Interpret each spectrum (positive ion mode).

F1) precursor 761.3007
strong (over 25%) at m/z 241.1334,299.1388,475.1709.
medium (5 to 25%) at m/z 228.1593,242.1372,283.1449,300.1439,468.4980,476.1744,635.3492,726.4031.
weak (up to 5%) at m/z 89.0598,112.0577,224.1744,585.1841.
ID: Likely formula C39H44N4O12 ([M+H]+, ion C39H45N4O12+). Likely class: Tetrapyrroles and derivatives. Observed at 4.7 min.
Assigned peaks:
- m/z 585.1841 C27H29N4O11+ (C12H16O lost)
- m/z 475.1709 C23H27N2O9+
- m/z 299.1388 C17H19N2O3+
- m/z 283.1449 C17H19N2O2+
- m/z 241.1334 C15H17N2O+
- m/z 228.1593 C12H22NO3+
- m/z 89.0598 C4H9O2+
Ranked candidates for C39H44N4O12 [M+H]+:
- Bilirubin glucuronide, C=CC1=C(C)C(=Cc2[nH]c(Cc3[nH]c(C=C4NC(=O)C(C)=C4C=C)c(C)c3CCC(=O)O)c(CCC(=O)OC3OC(C(=O)O)C(O)C(O)C3O)c2C)NC1=O, p=0.25
- mono(glucosyluronic acid)bilirubin, C=CC1=C(C)C(=Cc2[nH]c(Cc3[nH]c(C=C4NC(=O)C(C)=C4C=C)c(C)c3CCC(=O)OC3OC(C(=O)O)C(O)C(O)C3O)c(CCC(=O)O)c2C)NC1=O, p=0.21
- C=CC1=C(C)C(=Cc2[nH]c(Cc3[nH]c(C=C4NC(=O)C(C)=C4C=C)c(C)c3CCC(=O)O)c(CCC(=O)OC3C(O)OC(C(=O)O)C(O)C3O)c2C)NC1=O, p=0.06
- something else, p=0.48

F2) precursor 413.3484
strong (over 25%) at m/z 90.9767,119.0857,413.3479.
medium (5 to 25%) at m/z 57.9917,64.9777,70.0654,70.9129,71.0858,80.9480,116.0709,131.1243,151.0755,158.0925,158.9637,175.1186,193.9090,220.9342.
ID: Likely C16:0 N-Acyl Arginine, CCCCCCCCCCCCCCCC(=O)NC(CCCN=C(N)N)C(=O)O or a close isomer (C22H44N4O3, [M+H]+). Likely class: Carboxylic acids and derivatives. This scan alone may not settle the call. Observed at 5.0 min.
Assigned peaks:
- m/z 413.3479 C22H45N4O3+ precursor
- m/z 175.1186 C6H15N4O2+
- m/z 158.0925 C6H12N3O2+
- m/z 151.0755 C9H11O2+
- m/z 119.0857 C9H11+
- m/z 116.0709 C5H10NO2+
- m/z 71.0858 C5H11+
- m/z 70.0654 C4H8N+
- m/z 57.9917 CNO2+
Ranked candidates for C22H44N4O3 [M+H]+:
- C16:0 N-Acyl Arginine, CCCCCCCCCCCCCCCC(=O)NC(CCCN=C(N)N)C(=O)O, p=0.74
- something else, p=0.26

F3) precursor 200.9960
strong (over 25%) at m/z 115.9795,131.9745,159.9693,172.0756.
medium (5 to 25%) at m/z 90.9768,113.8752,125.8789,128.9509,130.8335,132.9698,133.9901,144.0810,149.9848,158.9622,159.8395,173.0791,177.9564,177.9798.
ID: Reads as inorganic or metal-containing ion. Observed at 6.1 min.

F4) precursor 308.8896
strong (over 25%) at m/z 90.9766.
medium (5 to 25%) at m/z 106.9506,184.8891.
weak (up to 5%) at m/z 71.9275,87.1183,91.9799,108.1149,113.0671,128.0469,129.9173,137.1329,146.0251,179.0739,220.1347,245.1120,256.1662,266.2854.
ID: Reads as inorganic or metal-containing ion. Observed at 6.4 min.

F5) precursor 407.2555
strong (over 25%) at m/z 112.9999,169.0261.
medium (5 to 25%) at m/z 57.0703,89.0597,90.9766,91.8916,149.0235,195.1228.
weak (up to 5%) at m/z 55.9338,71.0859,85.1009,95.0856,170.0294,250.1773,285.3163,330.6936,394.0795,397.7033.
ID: Likely formula C20H39O6P ([M+H]+, ion C20H40O6P+). This scan alone may not settle the call. Observed at 6.5 min.
Assigned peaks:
- m/z 169.0261 C4H10O5P+
- m/z 149.0235 C8H5O3+
- m/z 112.9999 CH6O4P+
- m/z 95.0856 C7H11+
- m/z 89.0597 C4H9O2+
- m/z 57.0703 C4H9+
Ranked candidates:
- CCCCCCCCCCCCCCCC(=O)OCC1COP(=O)(OC)O1 as [M+H]+ (in silico), p=0.11
- CCCCCCCCCCCCCCCC(=O)OCC(O)COP(=O)(O)OC as [M+H-H2O]+, p=0.06
- something else, p=0.83

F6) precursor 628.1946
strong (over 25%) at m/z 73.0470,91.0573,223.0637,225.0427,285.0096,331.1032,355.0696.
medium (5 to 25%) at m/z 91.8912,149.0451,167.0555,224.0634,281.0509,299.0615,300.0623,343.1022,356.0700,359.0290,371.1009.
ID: Reads as siloxane background ion. Observed at 7.3 min.

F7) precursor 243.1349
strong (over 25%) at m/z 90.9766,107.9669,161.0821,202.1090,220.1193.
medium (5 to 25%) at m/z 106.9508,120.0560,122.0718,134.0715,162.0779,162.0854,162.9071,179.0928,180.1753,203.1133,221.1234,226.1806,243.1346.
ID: Ion formula C12H15N6+; adduct and structure open. This ion alone may not settle the call. Observed at 7.5 min.

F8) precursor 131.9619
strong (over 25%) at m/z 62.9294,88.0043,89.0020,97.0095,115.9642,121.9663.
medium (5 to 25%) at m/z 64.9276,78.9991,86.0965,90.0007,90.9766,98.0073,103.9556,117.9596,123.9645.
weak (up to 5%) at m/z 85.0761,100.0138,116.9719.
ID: Reads as inorganic or metal-containing ion. Observed at 8.2 min.

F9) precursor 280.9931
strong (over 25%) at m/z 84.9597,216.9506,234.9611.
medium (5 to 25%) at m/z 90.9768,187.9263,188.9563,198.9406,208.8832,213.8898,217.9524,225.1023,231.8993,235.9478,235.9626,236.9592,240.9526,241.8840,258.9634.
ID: Reads as inorganic or metal-containing ion. Observed at 8.4 min.

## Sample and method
Organism: Homo sapiens
Acquired on: Q Exactive
Preparation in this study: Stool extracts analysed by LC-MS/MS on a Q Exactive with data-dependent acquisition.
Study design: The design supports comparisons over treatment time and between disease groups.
Material: feces
Time: week 0
Clinical group: Crohn's disease
Study: Untargeted Metabolomics Samples UCSD
Keywords: untargeted metabolomics, LCMS
